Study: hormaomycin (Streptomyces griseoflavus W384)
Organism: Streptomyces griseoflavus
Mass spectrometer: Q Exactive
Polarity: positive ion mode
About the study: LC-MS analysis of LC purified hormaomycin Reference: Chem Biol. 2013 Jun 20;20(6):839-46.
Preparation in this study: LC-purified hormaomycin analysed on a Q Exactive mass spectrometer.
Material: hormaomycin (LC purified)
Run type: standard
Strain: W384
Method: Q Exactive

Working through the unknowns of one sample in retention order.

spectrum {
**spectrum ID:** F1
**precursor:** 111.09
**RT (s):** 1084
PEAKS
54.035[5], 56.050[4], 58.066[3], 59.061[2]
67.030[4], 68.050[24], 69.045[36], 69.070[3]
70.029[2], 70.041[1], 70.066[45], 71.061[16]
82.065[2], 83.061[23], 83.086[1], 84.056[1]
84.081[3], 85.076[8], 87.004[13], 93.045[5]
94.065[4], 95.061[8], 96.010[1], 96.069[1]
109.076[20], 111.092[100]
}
Fragments with one fitting formula: 109.076 C6H9N2+, 94.065 C6H8N+, 85.076 C4H9N2+, 58.066 C3H8N+. Formula: undetermined. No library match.

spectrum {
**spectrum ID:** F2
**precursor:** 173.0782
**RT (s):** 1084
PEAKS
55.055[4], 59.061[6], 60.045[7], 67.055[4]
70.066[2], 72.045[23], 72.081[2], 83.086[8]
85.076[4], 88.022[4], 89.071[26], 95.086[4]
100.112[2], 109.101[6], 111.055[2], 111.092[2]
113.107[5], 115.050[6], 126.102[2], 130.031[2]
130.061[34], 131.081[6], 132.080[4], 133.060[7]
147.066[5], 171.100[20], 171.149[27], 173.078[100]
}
Fragments with one fitting formula: 115.050 C4H7N2O2+, 111.055 C5H7N2O+. Formula: undetermined. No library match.

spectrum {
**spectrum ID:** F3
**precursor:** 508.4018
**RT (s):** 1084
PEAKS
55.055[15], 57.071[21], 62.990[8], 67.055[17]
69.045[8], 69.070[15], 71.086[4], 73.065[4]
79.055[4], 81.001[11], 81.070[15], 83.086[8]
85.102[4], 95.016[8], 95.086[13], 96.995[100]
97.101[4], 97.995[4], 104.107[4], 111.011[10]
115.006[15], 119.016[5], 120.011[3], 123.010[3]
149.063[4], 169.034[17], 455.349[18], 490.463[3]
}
Fragments with one fitting formula: 95.086 C7H11+, 83.086 C6H11+, 81.070 C6H9+, 69.070 C5H9+, 69.045 C3H5N2+, 67.055 C5H7+, 57.071 C4H9+. Formula: undetermined. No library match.

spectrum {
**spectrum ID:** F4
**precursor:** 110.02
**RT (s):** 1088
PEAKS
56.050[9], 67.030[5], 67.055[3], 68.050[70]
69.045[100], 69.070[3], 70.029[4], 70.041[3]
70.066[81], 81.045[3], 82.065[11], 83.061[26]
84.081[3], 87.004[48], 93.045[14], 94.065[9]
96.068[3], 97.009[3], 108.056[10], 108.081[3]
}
Formula: undetermined. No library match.

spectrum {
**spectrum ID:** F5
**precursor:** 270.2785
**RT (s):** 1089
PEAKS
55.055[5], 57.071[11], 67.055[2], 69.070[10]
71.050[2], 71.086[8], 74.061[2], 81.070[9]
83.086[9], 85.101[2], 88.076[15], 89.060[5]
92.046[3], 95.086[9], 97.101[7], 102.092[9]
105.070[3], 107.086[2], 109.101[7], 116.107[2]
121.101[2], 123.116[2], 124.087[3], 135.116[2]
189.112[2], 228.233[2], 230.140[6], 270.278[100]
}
Fragments with one fitting formula: 102.092 C5H12NO+, 97.101 C7H13+, 88.076 C4H10NO+, 85.101 C6H13+, 83.086 C6H11+, 74.061 C3H8NO+, 71.086 C5H11+, 71.050 C4H7O+, 69.070 C5H9+, 67.055 C5H7+, 57.071 C4H9+, 55.055 C4H7+. Formula: undetermined. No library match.

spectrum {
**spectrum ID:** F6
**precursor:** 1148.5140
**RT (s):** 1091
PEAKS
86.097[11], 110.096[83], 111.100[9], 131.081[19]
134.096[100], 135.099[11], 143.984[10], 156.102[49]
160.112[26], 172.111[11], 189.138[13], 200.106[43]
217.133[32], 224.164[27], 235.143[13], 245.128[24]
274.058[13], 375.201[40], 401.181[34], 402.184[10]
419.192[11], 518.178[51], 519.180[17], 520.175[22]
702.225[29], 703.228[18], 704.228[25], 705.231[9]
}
Fragments with one fitting formula: 134.096 C9H12N+, 110.096 C7H12N+, 86.097 C5H12N+. Formula: undetermined. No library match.

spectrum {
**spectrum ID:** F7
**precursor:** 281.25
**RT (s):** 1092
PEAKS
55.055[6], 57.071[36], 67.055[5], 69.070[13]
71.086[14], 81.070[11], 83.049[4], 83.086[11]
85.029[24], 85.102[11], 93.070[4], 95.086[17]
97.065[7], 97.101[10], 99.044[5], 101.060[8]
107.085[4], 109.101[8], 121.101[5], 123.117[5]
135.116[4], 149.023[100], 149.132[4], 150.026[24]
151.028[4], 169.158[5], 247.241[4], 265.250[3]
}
Fragments with one fitting formula: 81.070 C6H9+, 71.086 C5H11+, 69.070 C5H9+, 67.055 C5H7+, 57.071 C4H9+, 55.055 C4H7+. Formula: undetermined. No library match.

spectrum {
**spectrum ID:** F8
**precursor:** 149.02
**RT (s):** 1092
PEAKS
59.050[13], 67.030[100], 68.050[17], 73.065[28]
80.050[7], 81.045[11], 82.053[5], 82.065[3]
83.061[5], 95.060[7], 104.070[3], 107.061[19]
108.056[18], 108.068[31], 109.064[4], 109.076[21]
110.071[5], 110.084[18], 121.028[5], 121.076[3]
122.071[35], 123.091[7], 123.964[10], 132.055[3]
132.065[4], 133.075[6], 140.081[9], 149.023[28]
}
Formula: undetermined. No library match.
